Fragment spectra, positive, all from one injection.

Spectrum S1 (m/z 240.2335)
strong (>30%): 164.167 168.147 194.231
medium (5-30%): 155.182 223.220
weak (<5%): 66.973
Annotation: Tentative composition C15H30NO+. This scan alone may not settle the call. Much of the strong signal is not assigned to this ion. Retention 4.9 min.

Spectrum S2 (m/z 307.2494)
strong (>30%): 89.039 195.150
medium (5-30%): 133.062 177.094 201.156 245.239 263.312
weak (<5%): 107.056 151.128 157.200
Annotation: Ion formula C16H35O5+; adduct and structure open. This scan alone may not settle the call. Much of the strong signal is not assigned to this ion. Retention 4.9 min.

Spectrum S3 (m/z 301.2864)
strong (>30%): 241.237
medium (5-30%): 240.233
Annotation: Ion formula C17H37N2O2+; adduct and structure open. This scan alone may not settle the call. Much of the strong signal is not assigned to this ion. Retention 4.9 min.

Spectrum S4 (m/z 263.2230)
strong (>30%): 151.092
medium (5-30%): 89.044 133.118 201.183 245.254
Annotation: Ion formula C14H31O4+; adduct and structure open. This scan alone may not settle the call. Much of the strong signal is not assigned to this ion. Retention 5.0 min.

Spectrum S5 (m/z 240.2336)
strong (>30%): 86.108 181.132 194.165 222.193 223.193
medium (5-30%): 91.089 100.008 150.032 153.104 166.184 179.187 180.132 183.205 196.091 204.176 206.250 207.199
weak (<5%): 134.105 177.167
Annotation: Tentative composition C15H30NO+. This scan alone may not settle the call. Much of the strong signal is not assigned to this ion. Retention 5.3 min.

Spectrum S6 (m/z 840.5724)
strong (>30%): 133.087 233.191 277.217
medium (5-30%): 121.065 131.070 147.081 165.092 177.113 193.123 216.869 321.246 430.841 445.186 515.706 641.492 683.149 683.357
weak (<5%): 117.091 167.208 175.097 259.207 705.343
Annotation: Ion C42H82NO15+, likely [M+NH4]+ of C42H78O15; structure open. Confidence 0.87. Retention 5.5 min.
Peaks:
  m/z 277.217 C18H29O2+
  m/z 259.207 C18H27O+
  m/z 233.191 C16H25O+
  m/z 193.123 C12H17O2+
  m/z 177.113 C8H17O4+
  m/z 175.097 C8H15O4+
  m/z 165.092 C10H13O2+
  m/z 147.081 C10H11O+
  m/z 133.087 C6H13O3+
  m/z 131.070 C6H11O3+
  m/z 121.065 C8H9O+
  m/z 117.091 C6H13O2+
Candidates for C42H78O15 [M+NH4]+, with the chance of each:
  Triton X-100.14, CC(C)(C)CC(C)(C)c1ccc(OCCOCCOCCOCCOCCOCCOCCOCCOCCOCCOCCOCCOCCOCCO)cc1: 0.45
  CCCCCCCCc1ccc(OCCOCCOCCOCCOCCOCCOCCOCCOCCOCCOCCOCCOCCOCCO)cc1: 0.15
  not listed: 0.40

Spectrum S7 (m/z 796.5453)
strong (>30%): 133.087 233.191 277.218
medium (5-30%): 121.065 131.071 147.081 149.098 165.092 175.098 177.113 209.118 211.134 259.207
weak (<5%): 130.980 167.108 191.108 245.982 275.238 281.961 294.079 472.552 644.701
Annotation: Ion C40H78NO14+, likely [M+NH4]+ of C40H74O14; structure open. Confidence 0.90. Retention 5.5 min.
Peaks:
  m/z 277.218 C18H29O2+
  m/z 259.207 C18H27O+
  m/z 233.191 C16H25O+
  m/z 211.134 C12H19O3+
  m/z 209.118 C12H17O3+
  m/z 191.108 C12H15O2+
  m/z 177.113 C8H17O4+
  m/z 167.108 C10H15O2+
  m/z 165.092 C10H13O2+
  m/z 149.098 C10H13O+
  m/z 147.081 C10H11O+
  m/z 133.087 C6H13O3+
  m/z 131.071 C6H11O3+
  m/z 121.065 C8H9O+
Candidates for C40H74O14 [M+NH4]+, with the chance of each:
  Triton X-100.13, CC(C)(C)CC(C)(C)c1ccc(OCCOCCOCCOCCOCCOCCOCCOCCOCCOCCOCCOCCOCCO)cc1: 0.46
  CCCCCCCCc1ccc(OCCOCCOCCOCCOCCOCCOCCOCCOCCOCCOCCOCCOCCO)cc1: 0.13
  not listed: 0.41

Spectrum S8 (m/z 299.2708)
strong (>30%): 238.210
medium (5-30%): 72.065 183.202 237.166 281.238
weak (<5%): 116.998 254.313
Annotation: Tentative composition C17H35N2O2+. This scan alone may not settle the call. Much of the strong signal is not assigned to this ion. Retention 5.6 min.

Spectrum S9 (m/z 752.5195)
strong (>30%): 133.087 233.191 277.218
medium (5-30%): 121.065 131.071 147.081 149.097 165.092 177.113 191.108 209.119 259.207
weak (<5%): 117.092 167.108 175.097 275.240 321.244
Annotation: [M+NH4]+ of C38H70O13; a weak lead is CC(C)(C)CC(C)(C)c1ccc(OCCOCCOCCOCCOCCOCCOCCOCCOCCOCCOCCOCCO)cc1 or something close to it. Confidence 0.51. Retention 5.6 min.
Peaks:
  m/z 321.244 C20H33O3+
  m/z 277.218 C18H29O2+
  m/z 259.207 C18H27O+
  m/z 233.191 C16H25O+
  m/z 209.119 C12H17O3+
  m/z 191.108 C12H15O2+
  m/z 177.113 C8H17O4+
  m/z 175.097 C8H15O4+
  m/z 165.092 C10H13O2+
  m/z 149.097 C10H13O+
  m/z 147.081 C10H11O+
  m/z 133.087 C6H13O3+
  m/z 131.071 C6H11O3+
  m/z 121.065 C8H9O+
Candidates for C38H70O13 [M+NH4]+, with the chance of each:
  CC(C)(C)CC(C)(C)c1ccc(OCCOCCOCCOCCOCCOCCOCCOCCOCCOCCOCCOCCO)cc1: 0.42
  CCCCCCCCc1ccc(OCCOCCOCCOCCOCCOCCOCCOCCOCCOCCOCCOCCO)cc1: 0.17
  not listed: 0.41

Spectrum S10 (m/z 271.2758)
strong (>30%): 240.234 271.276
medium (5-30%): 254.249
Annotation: [M+H]+ of C16H34N2O; a weak lead is N-[3-(methylamino)propyl]dodecanamide, CCCCCCCCCCCC(=O)NCCCNC or something close to it. Confidence 0.67. Retention 5.7 min.
Peaks:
  m/z 271.276 C16H35N2O+ precursor
  m/z 254.249 C16H32NO+ (loss of NH3)
  m/z 240.234 C15H30NO+ (loss of CH5N)
Candidates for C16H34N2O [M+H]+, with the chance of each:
  N-[3-(methylamino)propyl]dodecanamide, CCCCCCCCCCCC(=O)NCCCNC: 0.67
  not listed: 0.33

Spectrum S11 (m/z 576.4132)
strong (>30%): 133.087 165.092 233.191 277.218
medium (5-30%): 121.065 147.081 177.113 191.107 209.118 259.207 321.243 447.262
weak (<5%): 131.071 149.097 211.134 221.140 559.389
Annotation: Tentatively Anapoe-X-114, CC(C)(C)CC(C)(C)c1ccc(OCCOCCOCCOCCOCCOCCOCCOCCO)cc1 (C30H54O9, [M+NH4]+). Likely class: Benzene and substituted derivatives. Confidence 0.61. Retention 6.0 min.
Peaks:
  m/z 447.262 C22H39O9+
  m/z 277.218 C18H29O2+
  m/z 259.207 C18H27O+
  m/z 233.191 C16H25O+
  m/z 209.118 C12H17O3+
  m/z 191.107 C12H15O2+
  m/z 177.113 C8H17O4+
  m/z 165.092 C10H13O2+
  m/z 149.097 C10H13O+
  m/z 147.081 C10H11O+
  m/z 133.087 C6H13O3+
  m/z 121.065 C8H9O+
Candidates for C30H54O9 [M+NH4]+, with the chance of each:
  Anapoe-X-114, CC(C)(C)CC(C)(C)c1ccc(OCCOCCOCCOCCOCCOCCOCCOCCO)cc1: 0.61
  not listed: 0.39

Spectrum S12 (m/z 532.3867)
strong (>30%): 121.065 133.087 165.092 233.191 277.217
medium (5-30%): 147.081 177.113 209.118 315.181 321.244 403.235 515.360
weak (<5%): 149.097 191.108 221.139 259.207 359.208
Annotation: [M+NH4]+ of C28H50O8, probably CC(C)(C)CC(C)(C)c1ccc(OCCOCCOCCOCCOCCOCCOCCO)cc1. Likely class: Benzene and substituted derivatives. Confidence 0.74. Retention 6.0 min.
Peaks:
  m/z 515.360 C28H51O8+ (loss of NH3)
  m/z 403.235 C20H35O8+ from *c1ccc(OCCOCCOCCOCCOCCOCCOCCO)cc1
  m/z 315.181 C16H27O6+
  m/z 277.217 C18H29O2+ from *CCOCCOc1ccc(C(C)(C)CC(C)(C)C)cc1
  m/z 259.207 C18H27O+
  m/z 233.191 C16H25O+ from *CCOc1ccc(C(C)(C)CC(C)(C)C)cc1
  m/z 209.118 C12H17O3+
  m/z 191.108 C12H15O2+
  m/z 165.092 C10H13O2+
  m/z 147.081 C10H11O+
  m/z 121.065 C8H9O+
Candidates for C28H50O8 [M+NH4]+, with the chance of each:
  CC(C)(C)CC(C)(C)c1ccc(OCCOCCOCCOCCOCCOCCOCCO)cc1: 0.74
  not listed: 0.26

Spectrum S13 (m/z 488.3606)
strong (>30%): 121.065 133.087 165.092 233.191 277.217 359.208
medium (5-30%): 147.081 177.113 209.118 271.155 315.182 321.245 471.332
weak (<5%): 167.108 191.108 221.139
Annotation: [M+NH4]+ of C26H46O7, probably CC(C)(C)CC(C)(C)c1ccc(OCCOCCOCCOCCOCCOCCO)cc1. Confidence 0.73. Retention 6.2 min.
Peaks:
  m/z 471.332 C26H47O7+ (loss of NH3)
  m/z 359.208 C18H31O7+ from *c1ccc(OCCOCCOCCOCCOCCOCCO)cc1
  m/z 315.182 C16H27O6+
  m/z 271.155 C14H23O5+
  m/z 233.191 C16H25O+ from *CCOc1ccc(C(C)(C)CC(C)(C)C)cc1
  m/z 209.118 C12H17O3+
  m/z 165.092 C10H13O2+
  m/z 147.081 C10H11O+
  m/z 121.065 C8H9O+
Candidates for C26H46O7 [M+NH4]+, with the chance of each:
  CC(C)(C)CC(C)(C)c1ccc(OCCOCCOCCOCCOCCOCCO)cc1: 0.73
  not listed: 0.27

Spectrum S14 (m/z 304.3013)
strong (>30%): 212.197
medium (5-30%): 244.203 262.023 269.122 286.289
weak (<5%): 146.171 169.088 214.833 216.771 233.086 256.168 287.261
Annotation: Tentative composition C21H38N+. This scan alone may not settle the call. Much of the strong signal is not assigned to this ion. Retention 6.3 min.

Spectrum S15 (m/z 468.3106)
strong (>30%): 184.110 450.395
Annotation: Tentative composition C22H47NO7P+. Much of the strong signal is not assigned to this ion. Retention 6.4 min.

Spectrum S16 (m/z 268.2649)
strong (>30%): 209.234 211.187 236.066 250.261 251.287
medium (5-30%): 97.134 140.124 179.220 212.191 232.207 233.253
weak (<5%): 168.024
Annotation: Tentative composition C17H34NO+. This scan alone may not settle the call. Much of the strong signal is not assigned to this ion. Retention 6.6 min.

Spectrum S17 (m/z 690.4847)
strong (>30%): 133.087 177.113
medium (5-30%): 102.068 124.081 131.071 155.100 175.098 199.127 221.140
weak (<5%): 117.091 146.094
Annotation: Small ions: 133.087 C6H13O3+, 131.071 C6H11O3+. Retention 6.6 min.

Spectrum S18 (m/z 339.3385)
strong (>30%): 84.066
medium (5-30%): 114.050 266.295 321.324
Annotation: Ion formula C21H43N2O+; adduct and structure open. This scan alone may not settle the call. Much of the strong signal is not assigned to this ion. Retention 6.8 min.

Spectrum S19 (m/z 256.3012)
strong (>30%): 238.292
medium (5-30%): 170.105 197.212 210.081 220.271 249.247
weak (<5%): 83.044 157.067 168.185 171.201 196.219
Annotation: Tentative composition C17H38N+. This scan alone may not settle the call. Retention 6.9 min.

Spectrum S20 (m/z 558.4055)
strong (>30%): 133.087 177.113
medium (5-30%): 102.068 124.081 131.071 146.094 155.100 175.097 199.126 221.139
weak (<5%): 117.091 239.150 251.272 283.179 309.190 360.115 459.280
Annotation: Small ions: 133.087 C6H13O3+, 131.071 C6H11O3+. Retention 6.9 min.

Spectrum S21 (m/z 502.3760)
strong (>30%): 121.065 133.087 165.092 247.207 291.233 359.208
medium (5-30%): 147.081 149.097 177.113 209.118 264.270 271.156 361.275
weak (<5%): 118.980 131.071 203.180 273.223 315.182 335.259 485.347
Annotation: [M+NH4]+ of C27H48O7; a weak lead is CCCCCCCCCc1ccc(OCCOCCOCCOCCOCCOCCO)cc1 or something close to it. Likely class: Benzene and substituted derivatives. Confidence 0.51. Retention 7.0 min.
Peaks:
  m/z 359.208 C18H31O7+
  m/z 315.182 C16H27O6+
  m/z 271.156 C14H23O5+
  m/z 264.270 C18H34N+
  m/z 247.207 C17H27O+
  m/z 209.118 C12H17O3+
  m/z 165.092 C10H13O2+
  m/z 149.097 C10H13O+
  m/z 147.081 C10H11O+
  m/z 121.065 C8H9O+
Candidates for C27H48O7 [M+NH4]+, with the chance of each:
  CCCCCCCCCc1ccc(OCCOCCOCCOCCOCCOCCO)cc1: 0.37
  CCCCCCC(C)(C)c1ccc(OCCOCCOCCOCCOCCOCCO)cc1: 0.29
  CCC(C)CCC(CC)c1ccc(OCCOCCOCCOCCOCCOCCO)cc1: 0.04
  not listed: 0.30

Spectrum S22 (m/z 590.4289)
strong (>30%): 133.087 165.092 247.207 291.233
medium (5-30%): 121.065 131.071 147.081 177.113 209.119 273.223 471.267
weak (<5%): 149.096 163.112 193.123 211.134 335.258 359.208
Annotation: [M+NH4]+ of C31H56O9; a weak lead is CCCCCCCCCc1ccc(OCCOCCOCCOCCOCCOCCOCCOCCO)cc1 or something close to it. Confidence 0.52. Retention 7.0 min.
Peaks:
  m/z 359.208 C18H31O7+
  m/z 291.233 C19H31O2+
  m/z 273.223 C19H29O+
  m/z 247.207 C17H27O+
  m/z 211.134 C12H19O3+
  m/z 209.119 C12H17O3+
  m/z 193.123 C12H17O2+
  m/z 165.092 C10H13O2+
  m/z 163.112 C11H15O+
  m/z 149.096 C10H13O+
  m/z 147.081 C10H11O+
  m/z 131.071 C6H11O3+
  m/z 121.065 C8H9O+
Candidates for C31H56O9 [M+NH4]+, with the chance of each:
  CCCCCCCCCc1ccc(OCCOCCOCCOCCOCCOCCOCCOCCO)cc1: 0.29
  CCC(C)CCC(CC)c1ccc(OCCOCCOCCOCCOCCOCCOCCOCCO)cc1: 0.04
  CCCCCCC(C)(C)c1ccc(OCCOCCOCCOCCOCCOCCOCCOCCO)cc1: 0.04
  CCCCC(CCCC)c1ccc(OCCOCCOCCOCCOCCOCCOCCOCCO)cc1: 0.03
  not listed: 0.60

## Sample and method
Organism: Homo sapiens
Mass spectrometer: LTQ Orbitrap Velos
Preparation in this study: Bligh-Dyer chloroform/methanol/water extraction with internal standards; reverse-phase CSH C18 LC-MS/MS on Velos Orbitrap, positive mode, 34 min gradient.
Material: cells
Time: 48 h
Treatment: viral protein NSP1 plasmid
Strain: HEK293T
Study: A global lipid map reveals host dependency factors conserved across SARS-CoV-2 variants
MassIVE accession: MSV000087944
